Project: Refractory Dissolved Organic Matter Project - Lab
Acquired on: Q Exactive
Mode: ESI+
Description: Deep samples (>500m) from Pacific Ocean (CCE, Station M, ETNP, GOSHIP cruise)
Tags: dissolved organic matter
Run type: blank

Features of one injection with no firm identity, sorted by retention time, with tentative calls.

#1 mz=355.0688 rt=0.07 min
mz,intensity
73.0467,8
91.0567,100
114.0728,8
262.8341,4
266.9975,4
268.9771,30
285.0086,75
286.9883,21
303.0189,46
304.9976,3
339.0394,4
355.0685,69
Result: Reads as siloxane background ion. A better scan would help confirm this.

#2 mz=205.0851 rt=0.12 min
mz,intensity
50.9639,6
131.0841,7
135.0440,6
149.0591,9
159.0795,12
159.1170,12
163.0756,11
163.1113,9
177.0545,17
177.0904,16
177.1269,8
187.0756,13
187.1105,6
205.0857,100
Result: Best ion formula, uncertain: C12H13O3+.

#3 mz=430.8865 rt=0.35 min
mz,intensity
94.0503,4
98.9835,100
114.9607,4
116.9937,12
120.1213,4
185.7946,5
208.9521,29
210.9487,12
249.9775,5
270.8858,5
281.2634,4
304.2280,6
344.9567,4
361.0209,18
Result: Reads as inorganic or metal-containing ion.

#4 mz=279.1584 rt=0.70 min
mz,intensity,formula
78.0492,17,
94.9429,16,
115.0363,18,
149.0229,100,C8H5O3+ (loss of C8H18O)
156.9544,17,
187.1477,19,C14H19+ (loss of C2H4O4)
191.1056,31,C12H15O2+ (loss of C4H8O2)
205.0866,34,
219.0633,35,
219.1013,38,C13H15O3+ (loss of C3H8O)
219.1362,19,C14H19O2+ (loss of C2H4O2)
233.1159,68,C14H17O3+ (loss of C2H6O)
261.1123,49,
269.8870,19,
Result: [M+H]+ of C16H22O4; a weak lead is Dibutyl phthalate, CCCCOC(=O)c1ccccc1C(=O)OCCCC or something close to it. Class: Benzene and substituted derivatives.
Structure candidates for C16H22O4 [M+H]+, most likely first: Dibutyl phthalate, CCCCOC(=O)c1ccccc1C(=O)OCCCC, p=0.43; Butyl isobutyl phthalate, CCCCOC(=O)c1ccccc1C(=O)OCC(C)C, p=0.04; Diisobutyl phthalate, CC(C)COC(=O)c1ccccc1C(=O)OCC(C)C, p=0.03; Octyl hydrogen phthalate, CCCCCCCCOC(=O)c1ccccc1C(=O)O, p=0.03; none of these, p=0.47

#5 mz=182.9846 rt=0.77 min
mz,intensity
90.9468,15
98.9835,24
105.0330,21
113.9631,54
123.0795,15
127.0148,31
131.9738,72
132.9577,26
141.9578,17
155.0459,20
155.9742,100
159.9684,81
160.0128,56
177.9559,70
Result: Reads as inorganic or metal-containing ion.

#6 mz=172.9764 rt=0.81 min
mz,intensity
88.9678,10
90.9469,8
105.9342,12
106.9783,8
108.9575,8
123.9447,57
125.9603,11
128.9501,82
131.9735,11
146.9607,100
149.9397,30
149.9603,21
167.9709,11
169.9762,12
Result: Reads as inorganic or metal-containing ion.

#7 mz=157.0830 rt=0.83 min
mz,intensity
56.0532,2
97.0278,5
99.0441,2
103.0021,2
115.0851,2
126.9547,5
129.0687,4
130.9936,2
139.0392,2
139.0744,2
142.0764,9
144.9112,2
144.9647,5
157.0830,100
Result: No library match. Formula: undetermined. Small ions: 99.0441 C5H7O2+, 97.0278 C5H5O2+.

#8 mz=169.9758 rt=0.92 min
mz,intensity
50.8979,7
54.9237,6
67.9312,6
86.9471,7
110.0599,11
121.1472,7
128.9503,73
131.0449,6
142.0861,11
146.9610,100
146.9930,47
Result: Reads as inorganic or metal-containing ion.

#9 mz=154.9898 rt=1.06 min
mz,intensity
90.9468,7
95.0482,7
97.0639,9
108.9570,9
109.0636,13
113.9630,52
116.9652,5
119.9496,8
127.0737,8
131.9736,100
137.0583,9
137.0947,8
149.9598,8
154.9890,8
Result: Reads as inorganic or metal-containing ion.

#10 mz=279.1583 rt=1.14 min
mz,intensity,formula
54.0162,15,
59.9028,15,
149.0226,100,C8H5O3+ (loss of C8H18O)
171.0882,19,
198.9604,16,
215.1058,19,C14H15O2+ (loss of C2H8O2)
219.1009,30,C13H15O3+ (loss of C3H8O)
233.1163,37,C14H17O3+ (loss of C2H6O)
243.7978,20,
261.1111,19,
261.1486,18,
270.1930,17,
279.1596,44,C16H23O4+ precursor
Result: Likely formula C16H22O4 ([M+H]+, ion C16H23O4+). Class: Benzene and substituted derivatives.

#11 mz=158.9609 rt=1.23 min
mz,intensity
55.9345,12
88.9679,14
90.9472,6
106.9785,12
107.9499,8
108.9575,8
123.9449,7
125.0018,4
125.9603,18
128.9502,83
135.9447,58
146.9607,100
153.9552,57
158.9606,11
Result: Reads as inorganic or metal-containing ion.

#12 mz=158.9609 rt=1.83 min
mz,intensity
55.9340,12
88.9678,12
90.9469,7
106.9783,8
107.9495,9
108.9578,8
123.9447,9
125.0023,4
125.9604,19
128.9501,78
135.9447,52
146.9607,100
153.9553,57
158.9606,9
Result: Reads as inorganic or metal-containing ion.

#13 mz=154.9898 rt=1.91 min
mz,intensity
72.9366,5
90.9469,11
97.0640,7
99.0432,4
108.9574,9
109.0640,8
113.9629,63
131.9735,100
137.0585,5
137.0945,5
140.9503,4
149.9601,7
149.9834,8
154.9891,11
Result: Reads as inorganic or metal-containing ion.

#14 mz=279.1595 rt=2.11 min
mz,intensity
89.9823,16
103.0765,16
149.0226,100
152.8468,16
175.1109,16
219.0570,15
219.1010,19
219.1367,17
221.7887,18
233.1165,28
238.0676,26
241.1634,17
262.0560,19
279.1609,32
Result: The ion is C16H23O4+. A better scan would help confirm this.

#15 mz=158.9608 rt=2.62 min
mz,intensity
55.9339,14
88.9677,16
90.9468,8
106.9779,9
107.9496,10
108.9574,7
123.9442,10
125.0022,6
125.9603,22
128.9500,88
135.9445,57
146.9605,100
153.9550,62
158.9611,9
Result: Reads as inorganic or metal-containing ion.

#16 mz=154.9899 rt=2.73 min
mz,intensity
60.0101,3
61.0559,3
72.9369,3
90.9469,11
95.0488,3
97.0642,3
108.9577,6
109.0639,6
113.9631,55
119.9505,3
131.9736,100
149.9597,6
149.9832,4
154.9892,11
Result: Reads as inorganic or metal-containing ion.

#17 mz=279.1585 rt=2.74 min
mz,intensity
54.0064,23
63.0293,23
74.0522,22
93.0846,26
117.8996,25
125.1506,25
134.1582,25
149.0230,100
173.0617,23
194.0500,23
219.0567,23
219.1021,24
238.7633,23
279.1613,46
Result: Likely formula C16H22O4 ([M+H]+, ion C16H23O4+).

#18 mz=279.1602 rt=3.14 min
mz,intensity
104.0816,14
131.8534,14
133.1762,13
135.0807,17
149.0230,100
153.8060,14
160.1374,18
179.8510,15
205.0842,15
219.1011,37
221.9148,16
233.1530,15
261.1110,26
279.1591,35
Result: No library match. Formula: undetermined. Precursor loses CH2O2 to 233.1530. Small ions: 104.0816 C3H10N3O+.

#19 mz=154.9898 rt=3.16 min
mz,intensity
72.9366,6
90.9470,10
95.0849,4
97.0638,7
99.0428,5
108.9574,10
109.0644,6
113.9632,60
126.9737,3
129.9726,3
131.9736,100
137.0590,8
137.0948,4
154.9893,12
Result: Probably not a sample metabolite as such: iron adduct ion, FeC4H7N2O+.

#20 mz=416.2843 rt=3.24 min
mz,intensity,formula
66.9527,5,
82.8886,5,
89.0590,71,C4H9O2+
133.0852,100,C6H13O3+
145.8352,7,
177.1116,34,C8H17O4+
179.8212,7,
207.0348,7,
252.2296,7,
296.8659,6,
342.9933,6,
360.4266,7,
370.7991,6,
371.2285,23,
Result: Likely formula C18H38O9 ([M+NH4]+, ion C18H42NO9+). Class: Organooxygen compounds. A better scan would help confirm this.
Structure candidates for C18H38O9 [M+NH4]+, most likely first: 3,6,9,12,15,18,21,24-octaoxahexacosan-1-ol, CCOCCOCCOCCOCCOCCOCCOCCOCCO, p=0.35; OCCOCCOCCOCCCCOCCOCCOCCOCCO, p=0.04; none of these, p=0.61

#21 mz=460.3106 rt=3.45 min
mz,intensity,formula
89.0591,61,C4H9O2+
104.0061,5,
107.0696,8,C4H11O3+
133.0853,100,C6H13O3+
139.0207,5,
177.1111,28,C8H17O4+
206.0511,5,
239.1489,5,
258.9397,7,
279.8296,4,
280.7306,4,
290.0955,4,
339.7431,4,
415.2535,9,
Result: Tentatively PEG-10EO, CCOCCOCCOCCOCCOCCOCCOCCOCCOCCO (C20H42O10, [M+NH4]+). Class: Organooxygen compounds.
Structure candidates for C20H42O10 [M+NH4]+, most likely first: PEG-10EO, CCOCCOCCOCCOCCOCCOCCOCCOCCOCCO, p=0.52; none of these, p=0.48

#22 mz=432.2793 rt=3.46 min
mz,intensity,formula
60.9799,4,
65.9900,5,
68.8823,4,
74.9838,5,
89.0591,75,C4H9O2+ from *CCOCCO
107.0691,9,C4H11O3+ from *OCCOCCO
133.0852,100,C6H13O3+ from *CCOCCOCCO
151.1895,4,
171.0908,4,
177.1115,23,C8H17O4+ from *CCOCCOCCOCCO
202.9362,4,
252.1764,5,
300.7855,5,
392.0637,5,
Result: Likely Nonaethylene glycol, OCCOCCOCCOCCOCCOCCOCCOCCOCCO (C18H38O10, [M+NH4]+). Class: Organooxygen compounds.
Structure candidates for C18H38O10 [M+NH4]+, most likely first: Nonaethylene glycol, OCCOCCOCCOCCOCCOCCOCCOCCOCCO, p=0.83; none of these, p=0.17

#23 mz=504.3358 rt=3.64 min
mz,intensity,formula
87.0430,4,C4H7O2+
89.0590,83,C4H9O2+
93.1083,4,
107.0690,8,C4H11O3+
133.0851,100,C6H13O3+
151.0252,5,
177.1110,27,C8H17O4+
187.8887,4,
218.2677,4,
280.9764,4,
443.1884,6,
Result: Tentatively CCOCCOCCOCCOCCOCCOCCOCCOCCOCCOCCO (C22H46O11, [M+NH4]+). Class: Organooxygen compounds.
Structure candidates for C22H46O11 [M+NH4]+, most likely first: CCOCCOCCOCCOCCOCCOCCOCCOCCOCCOCCO, p=0.62; OCCOCCOCCOCCOCCCCOCCOCCOCCOCCOCCO, p=0.03; none of these, p=0.35

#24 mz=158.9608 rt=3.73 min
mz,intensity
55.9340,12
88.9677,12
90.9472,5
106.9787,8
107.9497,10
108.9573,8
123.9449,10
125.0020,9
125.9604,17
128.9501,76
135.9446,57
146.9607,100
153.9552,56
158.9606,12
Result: Reads as inorganic or metal-containing ion.

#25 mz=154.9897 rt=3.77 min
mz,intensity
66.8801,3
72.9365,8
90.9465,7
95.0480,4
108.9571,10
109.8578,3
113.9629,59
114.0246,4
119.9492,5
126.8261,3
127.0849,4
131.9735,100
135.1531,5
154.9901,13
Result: Reads as inorganic or metal-containing ion.

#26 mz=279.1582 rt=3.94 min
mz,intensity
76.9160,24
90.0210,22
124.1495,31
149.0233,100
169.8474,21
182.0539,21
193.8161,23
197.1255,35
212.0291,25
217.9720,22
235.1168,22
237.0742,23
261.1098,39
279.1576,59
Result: Likely formula C16H22O4 ([M+H]+, ion C16H23O4+).

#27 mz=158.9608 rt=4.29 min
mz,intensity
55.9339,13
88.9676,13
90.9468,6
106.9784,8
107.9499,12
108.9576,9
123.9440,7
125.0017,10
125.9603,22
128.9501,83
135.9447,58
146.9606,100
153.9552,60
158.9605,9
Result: Reads as inorganic or metal-containing ion.

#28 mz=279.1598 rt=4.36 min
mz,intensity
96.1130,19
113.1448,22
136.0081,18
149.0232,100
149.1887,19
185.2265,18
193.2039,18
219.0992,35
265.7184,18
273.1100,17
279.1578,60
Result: The ion is C16H23O4+. A better scan would help confirm this.

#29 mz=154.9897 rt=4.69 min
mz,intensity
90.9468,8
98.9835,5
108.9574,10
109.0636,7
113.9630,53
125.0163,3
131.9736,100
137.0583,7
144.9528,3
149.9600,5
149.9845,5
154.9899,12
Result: Reads as inorganic or metal-containing ion.
